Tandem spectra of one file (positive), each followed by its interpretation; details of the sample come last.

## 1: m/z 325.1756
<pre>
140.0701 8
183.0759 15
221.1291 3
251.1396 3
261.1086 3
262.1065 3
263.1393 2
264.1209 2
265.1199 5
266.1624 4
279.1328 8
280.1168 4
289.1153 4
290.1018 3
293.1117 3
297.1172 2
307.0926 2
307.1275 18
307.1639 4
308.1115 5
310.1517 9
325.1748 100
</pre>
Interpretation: Likely calcium adduct ion: CaC10H29N4O5+. (p = 0.56). RT 3.1 min.

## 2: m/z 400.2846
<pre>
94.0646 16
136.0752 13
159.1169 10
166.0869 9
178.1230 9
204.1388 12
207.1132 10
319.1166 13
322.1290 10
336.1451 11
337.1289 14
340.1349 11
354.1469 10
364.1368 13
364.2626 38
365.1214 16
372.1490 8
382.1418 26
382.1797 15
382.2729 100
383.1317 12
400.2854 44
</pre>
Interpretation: Composition C25H38NO3+; not identified further. This scan alone may not settle the call. (p = 0.98). RT 3.6 min.
Annotated peaks: 400.2854 precursor | 382.2729 C25H36NO2+ (H2O lost) | 364.2626 C25H34NO+ (2 H2O lost) | 159.1169 C12H15+ | 136.0752 C8H10NO+ | 94.0646 C6H8N+

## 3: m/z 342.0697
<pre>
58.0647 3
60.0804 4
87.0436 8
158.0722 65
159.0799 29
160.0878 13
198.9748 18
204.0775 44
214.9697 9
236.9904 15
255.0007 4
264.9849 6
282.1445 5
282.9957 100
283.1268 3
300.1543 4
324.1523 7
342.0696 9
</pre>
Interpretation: Best ion formula, uncertain: C15H21BrNO3+. (p = 0.65). RT 3.6 min.
Annotated peaks: 342.0696 precursor | 282.9957 C12H12BrO3+ (C3H9N lost) | 264.9849 C12H10BrO2+ (C3H11NO lost) | 255.0007 C11H12BrO2+ (C4H9NO lost) | 236.9904 C11H10BrO+ | 214.9697 C8H8BrO2+ | 204.0775 C12H12O3+• | 198.9748 C8H8BrO+ | 160.0878 C11H12O+• | 159.0799 C11H11O+ | 158.0722 C11H10O+• | 87.0436 C4H7O2+ | 60.0804 C3H10N+

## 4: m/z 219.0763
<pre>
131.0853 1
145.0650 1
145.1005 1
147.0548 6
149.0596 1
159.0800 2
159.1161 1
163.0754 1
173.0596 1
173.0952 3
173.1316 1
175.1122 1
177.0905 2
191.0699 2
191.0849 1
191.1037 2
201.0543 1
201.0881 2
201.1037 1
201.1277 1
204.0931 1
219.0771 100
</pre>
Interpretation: Fragments with one fitting formula: 131.0853 C10H11+. RT 3.6 min.

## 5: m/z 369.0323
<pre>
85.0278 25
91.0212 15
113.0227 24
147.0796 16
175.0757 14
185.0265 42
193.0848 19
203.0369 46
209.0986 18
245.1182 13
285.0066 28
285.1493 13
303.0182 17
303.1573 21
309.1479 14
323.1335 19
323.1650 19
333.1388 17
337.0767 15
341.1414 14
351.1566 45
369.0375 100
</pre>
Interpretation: Fragments with one fitting formula: 113.0227 C5H5O3+, 85.0278 C4H5O2+. RT 3.6 min.

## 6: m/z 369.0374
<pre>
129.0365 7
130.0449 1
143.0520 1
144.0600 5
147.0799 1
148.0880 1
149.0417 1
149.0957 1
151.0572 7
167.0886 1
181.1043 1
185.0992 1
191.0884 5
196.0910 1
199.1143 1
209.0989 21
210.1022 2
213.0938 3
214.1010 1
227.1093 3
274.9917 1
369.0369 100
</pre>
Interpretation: Ranked ion formulas (unconfirmed): C16H18O4PS2+ (87% of fragment height). RT 3.7 min.

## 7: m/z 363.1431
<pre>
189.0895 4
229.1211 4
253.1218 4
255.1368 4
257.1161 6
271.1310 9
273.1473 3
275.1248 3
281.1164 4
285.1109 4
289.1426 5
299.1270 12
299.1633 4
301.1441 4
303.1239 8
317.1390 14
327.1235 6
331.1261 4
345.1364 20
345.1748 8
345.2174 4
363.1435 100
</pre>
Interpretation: Best ion formula, uncertain: C19H23O7+. (p = 0.51). RT 4.1 min.
Structure candidates for C19H22O7 [M+H]+, most likely first: Nagilactone C, CC(C)c1oc(=O)cc2c1C(O)C1OC(=O)C3(C)C(O)C4OC4C2(C)C13 18% | none of these 82%
Annotated peaks: 363.1435 precursor | 299.1270 C18H19O4+ (CH2O2 + H2O lost) | 289.1426 C17H21O4+ (C2H2O3 lost) | 285.1109 C17H17O4+ (C2H6O3 lost) | 281.1164 C18H17O3+ (CH6O4 lost) | 273.1473 C17H21O3+ (C2H2O4 lost) | 271.1310 C17H19O3+ (C2H4O4 lost) | 257.1161 C16H17O3+ | 255.1368 C17H19O2+ | 253.1218 C17H17O2+ | 229.1211 C15H17O2+ | 189.0895 C12H13O2+

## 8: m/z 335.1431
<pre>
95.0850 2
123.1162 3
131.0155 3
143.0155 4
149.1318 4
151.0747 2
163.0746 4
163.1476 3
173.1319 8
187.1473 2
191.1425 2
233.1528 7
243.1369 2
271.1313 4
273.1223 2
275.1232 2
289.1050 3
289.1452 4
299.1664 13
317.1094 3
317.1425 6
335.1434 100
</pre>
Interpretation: Losses from the precursor: HCl to 299.1664. Fragments with one fitting formula: 173.1319 C13H17+, 163.1476 C12H19+, 149.1318 C11H17+, 123.1162 C9H15+, 95.0850 C7H11+. RT 4.2 min.

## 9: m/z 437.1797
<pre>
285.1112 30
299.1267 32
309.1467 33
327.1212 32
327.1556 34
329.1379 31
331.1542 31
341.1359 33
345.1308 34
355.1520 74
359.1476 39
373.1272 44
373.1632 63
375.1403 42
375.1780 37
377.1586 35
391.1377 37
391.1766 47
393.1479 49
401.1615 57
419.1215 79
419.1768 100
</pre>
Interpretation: Losses from the precursor: CH2O2 + H2O to 373.1632. RT 4.3 min.

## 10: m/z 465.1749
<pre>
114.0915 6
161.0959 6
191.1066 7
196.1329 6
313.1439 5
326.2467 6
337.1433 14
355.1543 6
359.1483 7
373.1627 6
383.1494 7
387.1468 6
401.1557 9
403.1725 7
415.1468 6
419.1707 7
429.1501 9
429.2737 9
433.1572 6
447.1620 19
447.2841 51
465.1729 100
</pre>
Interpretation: Best ion formula, uncertain: C23H29O10+. RT 4.5 min.

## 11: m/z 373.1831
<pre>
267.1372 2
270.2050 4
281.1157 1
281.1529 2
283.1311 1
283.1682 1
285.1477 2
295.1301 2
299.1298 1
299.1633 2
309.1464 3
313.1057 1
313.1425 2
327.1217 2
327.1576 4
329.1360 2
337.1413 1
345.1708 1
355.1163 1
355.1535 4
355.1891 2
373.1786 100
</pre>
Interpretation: Likely calcium adduct ion: CaC16H33N2O3S+. (p = 0.67). RT 4.9 min.

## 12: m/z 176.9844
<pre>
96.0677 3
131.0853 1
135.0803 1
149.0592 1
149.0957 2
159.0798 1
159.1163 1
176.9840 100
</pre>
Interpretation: No confident match or formula. RT 5.2 min.

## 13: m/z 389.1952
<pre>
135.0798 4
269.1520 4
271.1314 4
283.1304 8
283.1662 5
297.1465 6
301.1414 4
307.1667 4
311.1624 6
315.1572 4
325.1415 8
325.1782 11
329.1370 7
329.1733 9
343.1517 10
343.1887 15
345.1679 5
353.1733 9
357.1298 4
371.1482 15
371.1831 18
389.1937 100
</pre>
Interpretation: Ion C22H29O6+, likely [M+H]+ of C22H28O6; structure open. (p = 0.75). RT 5.9 min.
Annotated peaks: 389.1937 precursor | 371.1831 C22H27O5+ (H2O lost) | 353.1733 C22H25O4+ (2 H2O lost) | 345.1679 C20H25O5+ (C2H4O lost) | 343.1887 C21H27O4+ (CH2O2 lost) | 343.1517 C20H23O5+ (C2H6O lost) | 329.1733 C20H25O4+ (C2H4O2 lost) | 329.1370 C19H21O5+ (C3H8O lost) | 325.1782 C21H25O3+ (CH2O2 + H2O lost) | 325.1415 C20H21O4+ (C2H8O2 lost) | 315.1572 C19H23O4+ (C3H6O2 lost) | 311.1624 C20H23O3+ (C2H6O3 lost) | 307.1667 C21H23O2+ (CH6O4 lost) | 301.1414 C18H21O4+ (C4H8O2 lost) | 297.1465 C19H21O3+ (C3H8O3 lost) | 283.1304 C18H19O3+ | 271.1314 C17H19O3+ | 269.1520 C18H21O2+ | 135.0798 C9H11O+

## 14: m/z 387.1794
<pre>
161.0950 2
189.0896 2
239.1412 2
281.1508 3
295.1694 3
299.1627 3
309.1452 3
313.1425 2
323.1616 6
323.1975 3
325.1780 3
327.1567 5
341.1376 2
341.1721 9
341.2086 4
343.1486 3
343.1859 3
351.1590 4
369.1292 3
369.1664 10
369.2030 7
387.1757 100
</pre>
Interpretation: Losses from the precursor: H2O to 369.1664, CH2O2 to 341.1721, C2H4O2 to 327.1567, CH2O2 + H2O to 323.1616. RT 6.3 min.

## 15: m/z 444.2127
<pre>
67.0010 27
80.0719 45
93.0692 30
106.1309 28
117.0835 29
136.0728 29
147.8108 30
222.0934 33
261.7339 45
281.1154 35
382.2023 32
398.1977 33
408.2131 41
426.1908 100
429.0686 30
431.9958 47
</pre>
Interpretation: Best ion formula, uncertain: C23H30N3O6+. Another ion of the same compound would help confirm this. RT 7.0 min.

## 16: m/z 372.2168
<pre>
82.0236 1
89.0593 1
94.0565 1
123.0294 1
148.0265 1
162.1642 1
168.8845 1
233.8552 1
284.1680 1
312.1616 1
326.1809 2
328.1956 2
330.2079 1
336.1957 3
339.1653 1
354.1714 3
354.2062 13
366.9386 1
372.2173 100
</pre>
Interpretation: Best ion formula, uncertain: C22H30NO4+. (p = 0.79). RT 7.3 min.
Annotated peaks: 372.2173 precursor | 354.2062 C22H28NO3+ (H2O lost)

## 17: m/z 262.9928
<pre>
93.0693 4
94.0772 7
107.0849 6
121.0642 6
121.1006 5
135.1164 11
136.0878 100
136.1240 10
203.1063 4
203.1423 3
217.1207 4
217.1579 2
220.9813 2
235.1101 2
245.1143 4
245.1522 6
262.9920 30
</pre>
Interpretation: No confident match or formula. RT 8.2 min.

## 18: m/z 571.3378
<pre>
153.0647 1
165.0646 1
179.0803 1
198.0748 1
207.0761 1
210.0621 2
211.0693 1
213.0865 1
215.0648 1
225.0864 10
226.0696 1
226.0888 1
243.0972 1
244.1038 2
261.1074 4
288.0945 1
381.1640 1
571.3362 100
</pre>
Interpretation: Tentatively CCOC1OC(C(=O)N2CCC(N3CCCCC3)CC2)=CC(c2coc3ccccc23)C1CCOCCOCCO (C32H46N2O7, [M+H]+). (p = 0.66). RT 8.8 min.
Structure candidates for C32H46N2O7 [M+H]+, most likely first: CCOC1OC(C(=O)N2CCC(N3CCCCC3)CC2)=CC(c2coc3ccccc23)C1CCOCCOCCO 66% | none of these 34%
Annotated peaks: 571.3362 precursor | 381.1640 C18H25N2O7+ | 261.1074 C10H17N2O6+ | 244.1038 C10H16N2O5+• | 243.0972 C10H15N2O5+ | 226.0696 C10H12NO5+ | 225.0864 C10H13N2O4+ | 215.0648 C8H11N2O5+ | 213.0865 C9H13N2O4+ | 210.0621 C9H10N2O4+• | 207.0761 C10H11N2O3+ | 198.0748 C9H12NO4+ | 179.0803 C9H11N2O2+ | 165.0646 C8H9N2O2+ | 153.0647 C7H9N2O2+

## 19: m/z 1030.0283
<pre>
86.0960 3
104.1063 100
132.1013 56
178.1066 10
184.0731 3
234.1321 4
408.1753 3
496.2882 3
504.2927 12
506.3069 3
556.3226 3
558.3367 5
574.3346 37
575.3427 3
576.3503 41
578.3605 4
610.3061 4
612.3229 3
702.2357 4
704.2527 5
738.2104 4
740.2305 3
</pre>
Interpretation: Fragments with one fitting formula: 132.1013 C6H14NO2+, 104.1063 C5H14NO+. Commonly read as 104.1063 (choline), though other structures fit. RT 8.8 min.

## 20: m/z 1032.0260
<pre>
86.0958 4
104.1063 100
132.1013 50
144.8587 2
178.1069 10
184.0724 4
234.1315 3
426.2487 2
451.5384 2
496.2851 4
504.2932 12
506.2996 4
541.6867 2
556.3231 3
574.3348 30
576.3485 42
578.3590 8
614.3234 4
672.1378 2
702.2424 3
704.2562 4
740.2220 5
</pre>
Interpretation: Fragments with one fitting formula: 132.1013 C6H14NO2+, 104.1063 C5H14NO+. Commonly read as 104.1063 (choline), though other structures fit. RT 8.8 min.

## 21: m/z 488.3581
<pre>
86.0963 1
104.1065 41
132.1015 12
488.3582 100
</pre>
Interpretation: Likely CCCCCCC=CCCCCCCCC(=O)OCC(O)COC(OCC[N+](C)(C)C)C(=O)[O-] or a close isomer (C26H49NO7, [M+H]+). (p = 0.77). RT 8.8 min.
Structure candidates for C26H49NO7 [M+H]+, most likely first: CCCCCCC=CCCCCCCCC(=O)OCC(O)COC(OCC[N+](C)(C)C)C(=O)[O-] 77% | none of these 23%
Annotated peaks: 488.3582 precursor | 132.1015 C6H14NO2+ | 104.1065 C5H14NO+

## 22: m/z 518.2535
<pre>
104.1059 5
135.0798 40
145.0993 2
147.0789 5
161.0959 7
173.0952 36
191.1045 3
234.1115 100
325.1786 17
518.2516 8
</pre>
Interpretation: Best ion formula, uncertain: C31H36NO6+. (p = 0.58). RT 9.1 min.
Structure candidates for C31H35NO6 [M+H]+, most likely first: C=CCc1ccccc1OCC(O)COc1ccc(C(C)(C)c2ccc(OCC3CNC(=O)O3)cc2)cc1 (in silico) 13% | none of these 87%
Annotated peaks: 518.2516 precursor | 325.1786 C21H25O3+ | 234.1115 C13H16NO3+ | 173.0952 C12H13O+ | 161.0959 C11H13O+ | 147.0789 C10H11O+ | 135.0798 C9H11O+ | 104.1059 C5H14NO+

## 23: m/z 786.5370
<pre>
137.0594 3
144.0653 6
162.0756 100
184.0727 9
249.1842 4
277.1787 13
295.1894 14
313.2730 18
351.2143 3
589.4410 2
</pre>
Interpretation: Fragments with one fitting formula: 162.0756 C6H12NO4+, 144.0653 C6H10NO3+. RT 9.6 min.

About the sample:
Source given for the study: environmental samples
Mass spectrometer: LTQ Orbitrap Elite
Study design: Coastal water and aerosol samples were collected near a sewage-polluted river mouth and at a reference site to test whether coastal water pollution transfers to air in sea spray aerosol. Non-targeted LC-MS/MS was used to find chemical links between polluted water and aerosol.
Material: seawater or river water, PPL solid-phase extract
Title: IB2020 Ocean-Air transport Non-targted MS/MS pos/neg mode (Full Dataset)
